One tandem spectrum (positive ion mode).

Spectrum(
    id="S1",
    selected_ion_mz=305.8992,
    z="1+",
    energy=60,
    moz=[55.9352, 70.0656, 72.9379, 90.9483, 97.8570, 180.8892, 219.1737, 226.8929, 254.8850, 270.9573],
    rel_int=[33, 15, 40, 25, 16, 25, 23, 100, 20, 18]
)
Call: Likely inorganic or metal-containing ion. Estimated probability 0.80. RT 2.0 min.

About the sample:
Sample origin: Rattus norvegicus
Acquired on: Thermo Q Exactive Orbitrap
Dose: 0.315 g/kg body weight
Health: CCl4-induced liver fibrosis
Treatment: Rhododendron molle extract
Material: feces
Time: 2 weeks
Data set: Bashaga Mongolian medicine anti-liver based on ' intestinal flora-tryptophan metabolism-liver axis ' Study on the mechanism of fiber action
